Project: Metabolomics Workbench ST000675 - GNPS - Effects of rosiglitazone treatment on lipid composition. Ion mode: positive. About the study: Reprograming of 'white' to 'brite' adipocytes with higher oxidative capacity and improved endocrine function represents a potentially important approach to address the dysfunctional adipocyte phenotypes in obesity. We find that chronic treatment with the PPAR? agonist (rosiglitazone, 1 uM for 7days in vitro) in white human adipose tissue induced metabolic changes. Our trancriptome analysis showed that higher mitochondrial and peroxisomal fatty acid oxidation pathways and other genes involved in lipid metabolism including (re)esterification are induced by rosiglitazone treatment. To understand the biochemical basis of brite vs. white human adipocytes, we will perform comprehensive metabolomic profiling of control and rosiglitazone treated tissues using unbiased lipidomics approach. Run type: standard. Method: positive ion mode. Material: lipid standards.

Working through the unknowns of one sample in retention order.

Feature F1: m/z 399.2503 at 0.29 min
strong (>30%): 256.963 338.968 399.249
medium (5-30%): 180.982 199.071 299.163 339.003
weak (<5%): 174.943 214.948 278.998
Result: Tentative composition C18H40O7P+. Much of the strong signal is not assigned to this ion.

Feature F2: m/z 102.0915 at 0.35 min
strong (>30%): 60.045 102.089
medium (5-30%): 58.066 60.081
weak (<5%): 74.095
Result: Neutral losses: C3H6 to 60.045. Candidate ion formulas, none certain: C5H12NO+ (95% of fragment height). Under C5H12NO+: fragment formulas: 74.095 C4H12N+, 60.081 C3H10N+, 60.045 C2H6NO+, 58.066 C3H8N+. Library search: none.

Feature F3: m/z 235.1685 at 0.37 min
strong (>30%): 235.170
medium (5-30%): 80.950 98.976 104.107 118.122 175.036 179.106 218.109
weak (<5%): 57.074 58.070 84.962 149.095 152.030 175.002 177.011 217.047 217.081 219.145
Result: Tentative composition C15H23O2+. This scan alone may not settle the call.

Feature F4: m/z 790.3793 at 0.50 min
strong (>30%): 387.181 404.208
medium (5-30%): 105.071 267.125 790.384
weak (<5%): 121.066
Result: Tentatively Cc1ccc(C2OC3COC(c4ccc(C)cc4)OC3C(C(O)CO)O2)cc1 (C22H26O6, [2M+NH4]+). This ion alone may not settle the call.
Peak formulas, by exact mass: 105.071: C8H9+; 387.181: C22H27O6+; 404.208: C22H30NO6+; 790.384: C44H56NO12+ (precursor)

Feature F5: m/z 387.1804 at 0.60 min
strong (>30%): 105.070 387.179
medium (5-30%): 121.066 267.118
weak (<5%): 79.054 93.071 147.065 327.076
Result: Likely formula C22H26O6 ([M+H]+, ion C22H27O6+).
Ranked candidates for C22H26O6 [M+H]+: Cc1ccc(C2OC3COC(c4ccc(C)cc4)OC3C(C(O)CO)O2)cc1, p=51%; Cc1ccc(C2OCC(C3OC(c4ccc(C)cc4)OC3C(O)CO)O2)cc1, p=5%; Cc1ccc(C2OCC(C(O)C(O)C3COC(c4ccc(C)cc4)O3)O2)cc1, p=4%; other, p=40%
Peak formulas, by exact mass: 79.054: C6H7+; 93.071: C7H9+; 105.070: C8H9+; 121.066: C8H9O+; 267.118: C21H15+ (CH12O6 lost); 387.179: C22H27O6+ (precursor)

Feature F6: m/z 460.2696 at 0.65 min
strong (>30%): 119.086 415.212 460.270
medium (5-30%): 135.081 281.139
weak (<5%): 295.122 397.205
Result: Tentative composition C26H38NO6+.
Peak formulas, by exact mass: 119.086: C9H11+; 135.081: C9H11O+; 281.139: C15H21O5+ (C11H17NO lost); 415.212: C24H31O6+ (C2H7N lost); 460.270: C26H38NO6+ (precursor)

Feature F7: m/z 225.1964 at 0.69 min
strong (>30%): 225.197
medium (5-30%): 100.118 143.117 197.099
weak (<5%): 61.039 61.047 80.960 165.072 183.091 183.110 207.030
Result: Tentatively Dicyclohexylurea, O=C(NC1CCCCC1)NC1CCCCC1 (C13H24N2O, [M+H]+).

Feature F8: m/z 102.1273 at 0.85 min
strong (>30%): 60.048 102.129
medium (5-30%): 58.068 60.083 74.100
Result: Tentative composition C6H16N+.

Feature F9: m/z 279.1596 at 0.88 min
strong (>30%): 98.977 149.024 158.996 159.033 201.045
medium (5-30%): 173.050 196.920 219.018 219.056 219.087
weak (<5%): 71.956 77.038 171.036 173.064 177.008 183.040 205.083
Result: Likely calcium adduct ion: CaC13H28O2Na+.

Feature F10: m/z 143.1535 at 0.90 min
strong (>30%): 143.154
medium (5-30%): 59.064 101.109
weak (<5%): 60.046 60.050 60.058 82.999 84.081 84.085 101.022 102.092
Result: Tentative composition C8H19N2+. This ion alone may not settle the call.

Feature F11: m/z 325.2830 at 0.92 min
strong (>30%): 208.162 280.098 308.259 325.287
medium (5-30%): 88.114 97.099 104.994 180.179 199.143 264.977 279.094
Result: Neutral losses: NH3 to 308.259. Low-mass fragments fit 88.114 C5H14N+. No formula scored well. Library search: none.

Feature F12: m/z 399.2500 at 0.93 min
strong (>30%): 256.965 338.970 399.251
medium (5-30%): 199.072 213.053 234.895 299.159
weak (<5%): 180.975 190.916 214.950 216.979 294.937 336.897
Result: Tentative composition C18H40O7P+. Much of the strong signal is not assigned to this ion.

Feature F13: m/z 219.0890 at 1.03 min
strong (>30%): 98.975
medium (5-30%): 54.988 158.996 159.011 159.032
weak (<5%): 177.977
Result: Likely metal adduct ion.

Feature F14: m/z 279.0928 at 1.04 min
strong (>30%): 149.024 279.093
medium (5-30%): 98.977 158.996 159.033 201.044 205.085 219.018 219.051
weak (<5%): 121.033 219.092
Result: Ion formula C18H16OP+; adduct and structure open. Much of the strong signal is not assigned to this ion.

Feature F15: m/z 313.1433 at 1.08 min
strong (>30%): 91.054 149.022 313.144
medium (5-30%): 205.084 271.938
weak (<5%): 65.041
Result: [M+H]+ of C19H20O4; probably Benzyl butyl phthalate, CCCCOC(=O)c1ccccc1C(=O)OCc1ccccc1 or a near isomer.
Ranked candidates for C19H20O4 [M+H]+: Benzyl butyl phthalate, CCCCOC(=O)c1ccccc1C(=O)OCc1ccccc1, p=45%; other, p=55%
Peak formulas, by exact mass: 91.054: C7H7+; 149.022: C8H5O3+ (C11H16O lost); 205.084: C12H13O3+ (C7H8O lost); 313.144: C19H21O4+ (precursor)

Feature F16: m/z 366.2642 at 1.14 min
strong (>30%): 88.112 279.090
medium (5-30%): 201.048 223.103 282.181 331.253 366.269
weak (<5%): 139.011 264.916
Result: Tentative composition C21H36NO4+. This scan alone may not settle the call.
Peak formulas, by exact mass: 88.112: C5H14N+

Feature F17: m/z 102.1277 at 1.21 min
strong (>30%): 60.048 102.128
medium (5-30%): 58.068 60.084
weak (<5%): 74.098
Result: Tentative composition C6H16N+.

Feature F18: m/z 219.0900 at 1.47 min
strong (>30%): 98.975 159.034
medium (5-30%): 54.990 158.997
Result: Likely metal adduct ion.

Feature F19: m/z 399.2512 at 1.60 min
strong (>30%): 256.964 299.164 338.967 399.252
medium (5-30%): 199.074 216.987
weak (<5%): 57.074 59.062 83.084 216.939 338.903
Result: Tentative composition C18H40O7P+.
